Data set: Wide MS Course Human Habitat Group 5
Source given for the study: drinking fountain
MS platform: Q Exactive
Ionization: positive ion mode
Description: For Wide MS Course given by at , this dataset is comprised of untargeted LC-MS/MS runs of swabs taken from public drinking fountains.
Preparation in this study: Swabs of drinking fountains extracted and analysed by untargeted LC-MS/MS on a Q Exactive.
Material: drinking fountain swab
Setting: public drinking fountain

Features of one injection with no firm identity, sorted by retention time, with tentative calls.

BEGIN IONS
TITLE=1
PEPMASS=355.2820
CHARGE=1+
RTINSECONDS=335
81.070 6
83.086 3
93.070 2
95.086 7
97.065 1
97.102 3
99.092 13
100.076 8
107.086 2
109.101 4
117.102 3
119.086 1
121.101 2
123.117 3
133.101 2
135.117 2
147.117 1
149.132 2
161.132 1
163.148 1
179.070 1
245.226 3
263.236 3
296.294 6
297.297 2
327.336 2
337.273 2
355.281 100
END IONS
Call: Ion formula probably C19H40NaO4+. Estimated probability 0.79.
Fragment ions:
- 355.281 C19H40NaO4+ (precursor)
- 263.236 C18H31O+ loss of CH9NaO3
- 245.226 C18H29+ loss of CH11NaO4
- 163.148 C12H19+ loss of C7H21NaO4
- 161.132 C12H17+ loss of C7H23NaO4
- 149.132 C11H17+
- 147.117 C11H15+
- 135.117 C10H15+
- 133.101 C10H13+
- 123.117 C9H15+
- 121.101 C9H13+
- 119.086 C9H11+
- 109.101 C8H13+
- 107.086 C8H11+
- 97.102 C7H13+
- 97.065 C6H9O+
- 95.086 C7H11+
- 93.070 C7H9+
- 83.086 C6H11+
- 81.070 C6H9+

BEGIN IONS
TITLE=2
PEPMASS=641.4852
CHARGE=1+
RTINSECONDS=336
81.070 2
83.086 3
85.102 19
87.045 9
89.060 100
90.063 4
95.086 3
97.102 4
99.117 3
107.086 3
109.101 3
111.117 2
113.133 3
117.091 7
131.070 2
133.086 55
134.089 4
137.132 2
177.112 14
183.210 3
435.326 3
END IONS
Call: Ion formula probably C33H69O11+. A better scan would help confirm this. Estimated probability 0.63.
Fragment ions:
- 177.112 C8H17O4+
- 133.086 C6H13O3+
- 117.091 C6H13O2+
- 89.060 C4H9O2+
- 87.045 C4H7O2+
- 85.102 C6H13+

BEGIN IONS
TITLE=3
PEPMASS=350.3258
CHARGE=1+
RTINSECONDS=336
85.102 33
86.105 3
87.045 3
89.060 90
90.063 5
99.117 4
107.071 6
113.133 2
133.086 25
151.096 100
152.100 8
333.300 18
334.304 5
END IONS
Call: [M+NH4]+ of C19H40O4; a weak lead is 2-[2-(2-tridecoxyethoxy)ethoxy]ethanol, CCCCCCCCCCCCCOCCOCCOCCO or something close to it. Class: Organooxygen compounds. Estimated probability 0.56.
Fragment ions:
- 333.300 C19H41O4+ loss of NH3
- 151.096 C6H15O4+ loss of C13H29N
- 107.071 C4H11O3+
- 85.102 C6H13+
Chance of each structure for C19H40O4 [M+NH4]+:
- 2-[2-(2-tridecoxyethoxy)ethoxy]ethanol, CCCCCCCCCCCCCOCCOCCOCCO, p=0.56
- 2-[2-[2-(11-methyldodecoxy)ethoxy]ethoxy]ethanol, CC(C)CCCCCCCCCCOCCOCCOCCO, p=0.07
- not listed, p=0.37

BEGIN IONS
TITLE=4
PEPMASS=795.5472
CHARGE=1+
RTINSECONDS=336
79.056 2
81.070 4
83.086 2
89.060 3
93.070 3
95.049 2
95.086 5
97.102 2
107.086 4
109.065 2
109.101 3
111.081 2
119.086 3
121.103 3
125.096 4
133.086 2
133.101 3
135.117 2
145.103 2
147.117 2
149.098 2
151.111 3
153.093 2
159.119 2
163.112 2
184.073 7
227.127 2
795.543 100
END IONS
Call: By mass alone: 147.117 C11H15+, 135.117 C10H15+, 133.101 C10H13+, 133.086 C6H13O3+, 119.086 C9H11+, 111.081 C7H11O+, 109.101 C8H13+, 109.065 C7H9O+, 107.086 C8H11+, 97.102 C7H13+, 95.086 C7H11+, 95.049 C6H7O+, 93.070 C7H9+, 89.060 C4H9O2+, 83.086 C6H11+, 81.070 C6H9+.

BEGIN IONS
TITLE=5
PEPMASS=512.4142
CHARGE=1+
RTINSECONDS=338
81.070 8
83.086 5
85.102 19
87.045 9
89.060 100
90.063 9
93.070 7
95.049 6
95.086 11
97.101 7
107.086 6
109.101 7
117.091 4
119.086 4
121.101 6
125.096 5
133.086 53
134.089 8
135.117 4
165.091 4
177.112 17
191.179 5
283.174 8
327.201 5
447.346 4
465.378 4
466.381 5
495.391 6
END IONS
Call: [M+NH4]+ of C26H54O8; a weak lead is Dodecylheptaglycol, CCCCCCCCCCCCOCCOCCOCCOCCOCCOCCOCCO or something close to it. Class: Organooxygen compounds. Estimated probability 0.66.
Fragment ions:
- 495.391 C26H55O8+ loss of NH3
- 465.378 C25H53O7+ loss of CH5NO
- 327.201 C14H31O8+ loss of C12H27N
- 283.174 C12H27O7+
- 191.179 C14H23+
- 177.112 C8H17O4+
- 135.117 C10H15+
- 133.086 C6H13O3+
- 121.101 C9H13+
- 119.086 C9H11+
- 117.091 C6H13O2+
- 109.101 C8H13+
- 107.086 C8H11+
- 97.101 C7H13+
- 95.086 C7H11+
- 95.049 C6H7O+
- 93.070 C7H9+
- 89.060 C4H9O2+
- 87.045 C4H7O2+
- 85.102 C6H13+
- 83.086 C6H11+
- 81.070 C6H9+
Chance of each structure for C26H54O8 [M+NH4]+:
- Dodecylheptaglycol, CCCCCCCCCCCCOCCOCCOCCOCCOCCOCCOCCO, p=0.66
- not listed, p=0.34

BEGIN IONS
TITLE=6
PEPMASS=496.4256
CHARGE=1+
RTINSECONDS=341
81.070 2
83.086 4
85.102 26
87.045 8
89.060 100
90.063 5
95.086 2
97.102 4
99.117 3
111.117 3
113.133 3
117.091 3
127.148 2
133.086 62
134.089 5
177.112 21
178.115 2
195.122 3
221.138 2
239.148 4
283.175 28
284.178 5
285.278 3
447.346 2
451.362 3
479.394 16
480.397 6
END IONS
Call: By mass alone: 133.086 C6H13O3+, 89.060 C4H9O2+, 87.045 C4H7O2+, 85.102 C6H13+.

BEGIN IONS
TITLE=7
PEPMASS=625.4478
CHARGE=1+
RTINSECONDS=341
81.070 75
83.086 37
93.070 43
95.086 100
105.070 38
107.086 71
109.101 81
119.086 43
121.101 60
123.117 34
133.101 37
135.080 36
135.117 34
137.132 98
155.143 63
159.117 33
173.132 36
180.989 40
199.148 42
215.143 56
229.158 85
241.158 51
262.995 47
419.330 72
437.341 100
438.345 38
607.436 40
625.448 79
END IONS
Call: By mass alone: 173.132 C13H17+, 159.117 C12H15+, 137.132 C10H17+, 135.117 C10H15+, 133.101 C10H13+, 123.117 C9H15+, 121.101 C9H13+, 119.086 C9H11+, 109.101 C8H13+, 107.086 C8H11+, 105.070 C8H9+, 95.086 C7H11+, 93.070 C7H9+, 83.086 C6H11+, 81.070 C6H9+.

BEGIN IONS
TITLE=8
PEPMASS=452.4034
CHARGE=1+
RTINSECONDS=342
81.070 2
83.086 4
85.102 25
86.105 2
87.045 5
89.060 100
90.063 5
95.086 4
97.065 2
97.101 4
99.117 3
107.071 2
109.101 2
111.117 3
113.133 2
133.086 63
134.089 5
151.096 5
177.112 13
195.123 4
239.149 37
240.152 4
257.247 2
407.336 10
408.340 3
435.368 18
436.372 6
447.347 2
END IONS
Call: By mass alone: 133.086 C6H13O3+, 89.060 C4H9O2+, 85.102 C6H13+.

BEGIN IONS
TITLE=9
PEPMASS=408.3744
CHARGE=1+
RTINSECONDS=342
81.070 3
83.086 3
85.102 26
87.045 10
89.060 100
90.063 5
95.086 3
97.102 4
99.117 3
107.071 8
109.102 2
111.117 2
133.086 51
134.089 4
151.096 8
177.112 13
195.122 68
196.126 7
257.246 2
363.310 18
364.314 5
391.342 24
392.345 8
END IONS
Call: By mass alone: 133.086 C6H13O3+, 107.071 C4H11O3+, 89.060 C4H9O2+, 87.045 C4H7O2+, 85.102 C6H13+.

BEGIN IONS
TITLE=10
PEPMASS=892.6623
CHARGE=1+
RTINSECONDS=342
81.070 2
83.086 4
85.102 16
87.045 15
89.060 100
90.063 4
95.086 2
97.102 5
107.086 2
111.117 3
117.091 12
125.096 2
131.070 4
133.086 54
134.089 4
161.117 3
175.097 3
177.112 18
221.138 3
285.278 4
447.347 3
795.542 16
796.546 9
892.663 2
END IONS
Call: By mass alone: 133.086 C6H13O3+, 117.091 C6H13O2+, 89.060 C4H9O2+, 87.045 C4H7O2+, 85.102 C6H13+.

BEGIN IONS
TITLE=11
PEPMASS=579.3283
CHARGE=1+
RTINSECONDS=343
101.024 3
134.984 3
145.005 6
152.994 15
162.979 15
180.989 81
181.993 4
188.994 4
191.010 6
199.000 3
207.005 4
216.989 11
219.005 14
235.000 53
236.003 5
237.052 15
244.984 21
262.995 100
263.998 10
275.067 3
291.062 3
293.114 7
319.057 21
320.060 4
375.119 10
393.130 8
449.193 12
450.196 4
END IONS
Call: Ion formula probably C28H52O10P+. Estimated probability 0.67.
Fragment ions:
- 449.193 C20H34O9P+ loss of C8H18O
- 393.130 C16H26O9P+ loss of C12H26O
- 293.114 C12H22O6P+
- 262.995 C8H8O8P+
- 244.984 C8H6O7P+
- 237.052 C8H14O6P+
- 235.000 C7H8O7P+
- 219.005 C7H8O6P+
- 216.989 C7H6O6P+
- 207.005 C6H8O6P+
- 191.010 C6H8O5P+
- 188.994 C6H6O5P+
- 180.989 C4H6O6P+
- 162.979 C4H4O5P+
- 152.994 C3H6O5P+
- 145.005 C5H6O3P+

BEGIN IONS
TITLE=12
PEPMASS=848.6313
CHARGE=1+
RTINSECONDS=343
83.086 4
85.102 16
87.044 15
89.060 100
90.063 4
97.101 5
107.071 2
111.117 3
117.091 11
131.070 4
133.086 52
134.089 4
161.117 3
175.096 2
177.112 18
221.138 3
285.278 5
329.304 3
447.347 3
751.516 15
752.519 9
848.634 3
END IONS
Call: Ion C42H90NO15+, likely [M+NH4]+ of C42H86O15; structure open. Estimated probability 0.77.
Fragment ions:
- 848.634 C42H90NO15+ (precursor)
- 285.278 C18H37O2+
- 177.112 C8H17O4+
- 133.086 C6H13O3+
- 131.070 C6H11O3+
- 117.091 C6H13O2+
- 97.101 C7H13+
- 89.060 C4H9O2+
- 87.044 C4H7O2+
- 85.102 C6H13+
- 83.086 C6H11+
Chance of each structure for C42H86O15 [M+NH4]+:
- CCCCCCCCCCCCCCOCCOCCOCCOCCOCCOCCOCCOCCOCCOCCOCCOCCOCCOCCO, p=0.47
- not listed, p=0.53

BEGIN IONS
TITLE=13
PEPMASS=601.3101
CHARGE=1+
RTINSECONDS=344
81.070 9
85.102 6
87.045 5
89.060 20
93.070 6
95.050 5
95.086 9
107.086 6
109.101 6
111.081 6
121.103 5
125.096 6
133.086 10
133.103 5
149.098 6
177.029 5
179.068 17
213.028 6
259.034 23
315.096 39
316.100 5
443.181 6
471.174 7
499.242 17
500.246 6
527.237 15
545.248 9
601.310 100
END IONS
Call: Ion C28H51NaO10P+, likely [M+Na]+ of C28H51O10P; structure open. A better scan would help confirm this. Estimated probability 0.77.
Fragment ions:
- 601.310 C28H51NaO10P+ (precursor)
- 545.248 C24H43NaO10P+ loss of C4H8
- 527.237 C24H41NaO9P+ loss of C4H10O
- 499.242 C23H41NaO8P+ loss of C5H10O2
- 471.174 C20H33NaO9P+ loss of C8H18O
- 443.181 C19H33NaO8P+ loss of C9H18O2
- 315.096 C12H21NaO6P+
- 259.034 C8H13NaO6P+
- 213.028 C7H11NaO4P+
- 179.068 C8H12NaO3+
- 177.029 C4H11NaO4P+
- 133.086 C6H13O3+
- 111.081 C7H11O+
- 109.101 C8H13+
- 107.086 C8H11+
- 95.086 C7H11+
- 95.050 C6H7O+
- 93.070 C7H9+
- 89.060 C4H9O2+
- 87.045 C4H7O2+
- 81.070 C6H9+

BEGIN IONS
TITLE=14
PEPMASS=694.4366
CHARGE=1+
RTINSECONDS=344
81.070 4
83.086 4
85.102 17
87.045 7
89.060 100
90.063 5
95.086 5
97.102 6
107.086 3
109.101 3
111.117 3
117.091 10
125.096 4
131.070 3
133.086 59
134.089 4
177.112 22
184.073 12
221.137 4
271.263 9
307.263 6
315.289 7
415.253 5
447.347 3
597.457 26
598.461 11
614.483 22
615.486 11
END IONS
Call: [M+NH4]+ of C31H64O13S; a weak lead is CCCCCCCCCCCCCOCCOCCOCCOCCOCCOCCOCCOCCOCCOS(=O)(=O)O or something close to it. Estimated probability 0.50.
Fragment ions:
- 597.457 C31H65O10+ loss of H3NO3S
- 415.253 C18H39O10+
- 315.289 C19H39O3+
- 307.263 C20H35O2+
- 271.263 C17H35O2+
- 184.073 C9H12O4+•
- 177.112 C8H17O4+
- 133.086 C6H13O3+
- 117.091 C6H13O2+
- 97.102 C7H13+
- 95.086 C7H11+
- 89.060 C4H9O2+
- 87.045 C4H7O2+
- 85.102 C6H13+
- 83.086 C6H11+
- 81.070 C6H9+
Chance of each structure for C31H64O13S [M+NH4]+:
- CCCCCCCCCCCCCOCCOCCOCCOCCOCCOCCOCCOCCOCCOS(=O)(=O)O, p=0.35
- not listed, p=0.65

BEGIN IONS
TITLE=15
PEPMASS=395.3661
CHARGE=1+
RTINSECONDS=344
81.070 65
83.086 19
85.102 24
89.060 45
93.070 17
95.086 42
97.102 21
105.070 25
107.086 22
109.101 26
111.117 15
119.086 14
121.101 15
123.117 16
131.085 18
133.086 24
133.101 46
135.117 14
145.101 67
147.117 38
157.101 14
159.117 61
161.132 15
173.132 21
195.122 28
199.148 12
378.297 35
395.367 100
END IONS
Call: Ion formula probably C29H47+. Class: Steroids and steroid derivatives. Estimated probability 0.88.
Fragment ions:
- 395.367 C29H47+ (precursor)
- 199.148 C15H19+ loss of C14H28
- 173.132 C13H17+
- 161.132 C12H17+
- 159.117 C12H15+
- 157.101 C12H13+
- 147.117 C11H15+
- 145.101 C11H13+
- 135.117 C10H15+
- 133.101 C10H13+
- 131.085 C10H11+
- 123.117 C9H15+
- 121.101 C9H13+
- 119.086 C9H11+
- 111.117 C8H15+
- 109.101 C8H13+
- 107.086 C8H11+
- 105.070 C8H9+
- 97.102 C7H13+
- 95.086 C7H11+
- 93.070 C7H9+
- 85.102 C6H13+
- 83.086 C6H11+
- 81.070 C6H9+
Chance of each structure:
- Ikshusterol, CCC(CCC(C)C1CCC2C3C(O)C=C4CC(O)CCC4(C)C3CCC12C)C(C)C as [M+H-2H2O]+, p=0.19
- Stigmast-4-ene-3,6-diol, CCC(CCC(C)C1CCC2C3CC(O)C4=CC(O)CCC4(C)C3CCC12C)C(C)C as [M+H-2H2O]+, p=0.04
- CCC(CCC(C)C1CCC2C3C=CC4=CC=CCC4(C)C3CCC12C)C(C)C as [M+H]+, p=0.04
- not listed, p=0.73

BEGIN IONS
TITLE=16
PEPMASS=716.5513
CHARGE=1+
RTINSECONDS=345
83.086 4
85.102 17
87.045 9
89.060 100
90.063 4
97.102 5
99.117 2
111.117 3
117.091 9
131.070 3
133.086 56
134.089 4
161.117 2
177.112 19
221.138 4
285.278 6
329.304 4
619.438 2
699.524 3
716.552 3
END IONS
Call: [M+NH4]+ of C36H74O12; a weak lead is CCCCCCCCCCCCCCOCCOCCOCCOCCOCCOCCOCCOCCOCCOCCOCCO or something close to it. Estimated probability 0.69.
Fragment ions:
- 716.552 C36H78NO12+ (precursor)
- 285.278 C18H37O2+
- 177.112 C8H17O4+
- 133.086 C6H13O3+
- 117.091 C6H13O2+
- 97.102 C7H13+
- 89.060 C4H9O2+
- 87.045 C4H7O2+
- 85.102 C6H13+
Chance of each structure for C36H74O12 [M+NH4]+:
- CCCCCCCCCCCCCCOCCOCCOCCOCCOCCOCCOCCOCCOCCOCCOCCO, p=0.69
- not listed, p=0.31

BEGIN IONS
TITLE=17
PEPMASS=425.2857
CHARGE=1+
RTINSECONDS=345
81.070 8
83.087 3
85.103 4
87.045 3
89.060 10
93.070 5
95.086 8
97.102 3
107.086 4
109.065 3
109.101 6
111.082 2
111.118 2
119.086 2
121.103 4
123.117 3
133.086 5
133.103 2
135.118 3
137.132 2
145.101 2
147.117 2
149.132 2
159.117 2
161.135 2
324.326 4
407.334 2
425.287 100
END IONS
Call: Ion formula probably C22H42NaO6+. Another ion of the same compound would help confirm this. Estimated probability 0.80.
Fragment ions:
- 425.287 C22H42NaO6+ (precursor)
- 159.117 C12H15+
- 149.132 C11H17+
- 147.117 C11H15+
- 145.101 C11H13+
- 137.132 C10H17+
- 123.117 C9H15+
- 119.086 C9H11+
- 109.101 C8H13+
- 109.065 C7H9O+
- 107.086 C8H11+
- 97.102 C7H13+
- 95.086 C7H11+
- 93.070 C7H9+
- 87.045 C4H7O2+
- 81.070 C6H9+

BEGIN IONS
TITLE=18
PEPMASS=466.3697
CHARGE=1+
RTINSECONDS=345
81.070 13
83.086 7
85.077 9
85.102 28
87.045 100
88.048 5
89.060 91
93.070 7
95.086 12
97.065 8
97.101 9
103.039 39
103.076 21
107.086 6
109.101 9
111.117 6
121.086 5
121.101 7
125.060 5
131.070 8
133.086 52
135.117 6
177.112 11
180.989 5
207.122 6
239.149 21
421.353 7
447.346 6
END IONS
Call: By mass alone: 135.117 C10H15+, 133.086 C6H13O3+, 131.070 C6H11O3+, 125.060 C7H9O2+, 121.101 C9H13+, 121.086 C5H13O3+, 111.117 C8H15+, 109.101 C8H13+, 107.086 C8H11+, 103.076 C5H11O2+, 103.039 C4H7O3+, 97.101 C7H13+, 97.065 C6H9O+, 95.086 C7H11+, 93.070 C7H9+, 89.060 C4H9O2+, 87.045 C4H7O2+, 85.102 C6H13+, 85.077 C4H9N2+, 83.086 C6H11+, 81.070 C6H9+.

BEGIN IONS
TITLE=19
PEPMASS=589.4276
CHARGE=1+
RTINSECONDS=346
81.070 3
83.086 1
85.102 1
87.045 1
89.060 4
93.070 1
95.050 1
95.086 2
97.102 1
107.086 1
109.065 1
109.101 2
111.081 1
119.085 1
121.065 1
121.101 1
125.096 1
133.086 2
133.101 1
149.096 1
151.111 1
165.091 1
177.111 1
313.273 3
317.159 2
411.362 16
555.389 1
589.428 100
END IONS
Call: Ion C30H62NaO9+, likely [M+Na]+ of C30H62O9; structure open. Class: Organooxygen compounds. Another ion of the same compound would help confirm this. Estimated probability 0.87.
Fragment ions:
- 589.428 C30H62NaO9+ (precursor)
- 313.273 C19H37O3+
- 177.111 C8H17O4+
- 165.091 C10H13O2+
- 151.111 C10H15O+
- 149.096 C10H13O+
- 133.101 C10H13+
- 133.086 C6H13O3+
- 121.101 C9H13+
- 121.065 C8H9O+
- 119.085 C9H11+
- 111.081 C7H11O+
- 109.101 C8H13+
- 109.065 C7H9O+
- 107.086 C8H11+
- 97.102 C7H13+
- 95.086 C7H11+
- 95.050 C6H7O+
- 93.070 C7H9+
- 89.060 C4H9O2+
- 87.045 C4H7O2+
- 85.102 C6H13+
- 83.086 C6H11+
- 81.070 C6H9+
